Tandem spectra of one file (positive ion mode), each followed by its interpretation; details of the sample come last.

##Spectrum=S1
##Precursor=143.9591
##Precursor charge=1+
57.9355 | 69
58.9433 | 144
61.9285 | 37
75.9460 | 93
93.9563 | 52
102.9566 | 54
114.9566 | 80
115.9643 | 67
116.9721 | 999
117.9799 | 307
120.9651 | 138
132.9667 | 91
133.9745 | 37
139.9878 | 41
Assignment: Likely inorganic or metal-containing ion. Retention time: 493 s.

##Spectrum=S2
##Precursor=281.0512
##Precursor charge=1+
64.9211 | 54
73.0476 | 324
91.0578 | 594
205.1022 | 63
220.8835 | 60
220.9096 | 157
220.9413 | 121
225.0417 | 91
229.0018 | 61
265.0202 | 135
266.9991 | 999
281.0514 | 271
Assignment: Likely siloxane background ion. Retention time: 498 s.

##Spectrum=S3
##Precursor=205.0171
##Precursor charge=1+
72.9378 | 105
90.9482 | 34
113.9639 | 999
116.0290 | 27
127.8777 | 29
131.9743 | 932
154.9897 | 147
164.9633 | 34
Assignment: Likely inorganic or metal-containing ion. Retention time: 493 s.

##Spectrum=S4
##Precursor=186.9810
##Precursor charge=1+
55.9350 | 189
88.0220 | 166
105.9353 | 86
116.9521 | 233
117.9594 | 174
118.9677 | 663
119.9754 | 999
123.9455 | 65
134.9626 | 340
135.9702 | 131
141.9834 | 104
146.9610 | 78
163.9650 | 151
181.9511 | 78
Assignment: Likely inorganic or metal-containing ion. Retention time: 493 s.

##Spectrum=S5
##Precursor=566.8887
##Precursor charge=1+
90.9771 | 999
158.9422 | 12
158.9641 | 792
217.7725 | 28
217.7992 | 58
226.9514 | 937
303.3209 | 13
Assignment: Likely inorganic or metal-containing ion. Retention time: 489 s.

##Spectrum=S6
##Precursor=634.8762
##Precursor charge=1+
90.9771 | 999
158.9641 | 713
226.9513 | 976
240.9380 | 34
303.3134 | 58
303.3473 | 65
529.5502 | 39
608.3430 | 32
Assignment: Likely inorganic or metal-containing ion. Retention time: 488 s.

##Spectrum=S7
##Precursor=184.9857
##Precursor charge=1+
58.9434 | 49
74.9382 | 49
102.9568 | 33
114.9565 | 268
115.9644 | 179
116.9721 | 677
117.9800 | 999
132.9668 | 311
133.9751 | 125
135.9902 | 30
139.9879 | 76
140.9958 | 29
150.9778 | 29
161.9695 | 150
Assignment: Likely inorganic or metal-containing ion. Retention time: 497 s.

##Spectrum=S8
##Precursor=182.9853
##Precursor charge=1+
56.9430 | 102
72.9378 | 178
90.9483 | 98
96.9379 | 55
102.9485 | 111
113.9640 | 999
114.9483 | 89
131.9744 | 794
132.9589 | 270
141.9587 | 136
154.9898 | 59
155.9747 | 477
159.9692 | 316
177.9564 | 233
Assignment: Likely inorganic or metal-containing ion. Retention time: 499 s.

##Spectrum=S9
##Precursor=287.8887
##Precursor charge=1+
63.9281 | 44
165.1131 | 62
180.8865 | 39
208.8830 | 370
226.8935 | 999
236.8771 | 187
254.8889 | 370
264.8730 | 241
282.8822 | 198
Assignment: Likely inorganic or metal-containing ion. Retention time: 494 s.

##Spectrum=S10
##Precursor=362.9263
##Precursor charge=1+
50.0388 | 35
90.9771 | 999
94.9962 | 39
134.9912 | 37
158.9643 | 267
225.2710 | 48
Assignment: Likely inorganic or metal-containing ion. Retention time: 486 s.

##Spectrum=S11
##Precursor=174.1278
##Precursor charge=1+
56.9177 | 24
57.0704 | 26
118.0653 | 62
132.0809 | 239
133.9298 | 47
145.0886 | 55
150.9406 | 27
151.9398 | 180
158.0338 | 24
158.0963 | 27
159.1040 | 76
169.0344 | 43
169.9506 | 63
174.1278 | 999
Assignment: [M+H]+ of C12H15N, probably 2,2,4-Trimethyl-1,2-dihydroquinoline, CC1=CC(C)(C)Nc2ccccc21. Retention time: 498 s.
Peak formulas, by exact mass: 174.1278 C12H16N+ precursor; 159.1040 C11H13N+•; 158.0963 C11H12N+; 145.0886 C10H11N+•; 132.0809 C9H10N+; 118.0653 C8H8N+; 57.0704 C4H9+
Structure candidates for C12H15N [M+H]+, most likely first: 80% 2,2,4-Trimethyl-1,2-dihydroquinoline, CC1=CC(C)(C)Nc2ccccc21; 20% other

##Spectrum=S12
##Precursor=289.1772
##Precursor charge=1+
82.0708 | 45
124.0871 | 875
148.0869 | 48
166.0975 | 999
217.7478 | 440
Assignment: Ion C14H21N6O+, likely [M+H]+ of C14H20N6O; structure open. A better scan would help confirm this. Retention time: 488 s.
Peak formulas, by exact mass: 166.0975 C8H12N3O+; 148.0869 C8H10N3+; 124.0871 C6H10N3+

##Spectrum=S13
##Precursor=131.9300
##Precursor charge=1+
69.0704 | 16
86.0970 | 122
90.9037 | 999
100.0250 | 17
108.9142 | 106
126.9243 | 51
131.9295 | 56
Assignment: Likely inorganic or metal-containing ion. Retention time: 500 s.

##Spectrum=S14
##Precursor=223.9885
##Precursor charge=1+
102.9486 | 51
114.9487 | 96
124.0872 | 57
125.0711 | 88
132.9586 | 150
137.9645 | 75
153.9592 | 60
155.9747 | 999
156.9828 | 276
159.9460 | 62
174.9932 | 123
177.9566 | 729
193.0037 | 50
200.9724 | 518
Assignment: Likely inorganic or metal-containing ion. Retention time: 497 s.

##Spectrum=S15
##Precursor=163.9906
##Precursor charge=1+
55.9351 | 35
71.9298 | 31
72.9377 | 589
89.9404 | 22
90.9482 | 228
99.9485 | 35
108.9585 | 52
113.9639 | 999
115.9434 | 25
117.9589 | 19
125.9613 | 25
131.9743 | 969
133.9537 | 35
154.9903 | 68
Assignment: Likely inorganic or metal-containing ion. Retention time: 493 s.

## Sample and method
The study covers: Botrytis cinerea, Bacillus subtilis
Acquired on: Q Exactive HF
Sample: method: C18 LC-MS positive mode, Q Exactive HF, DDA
Dataset: Botrytis-Bacillus - Interaction
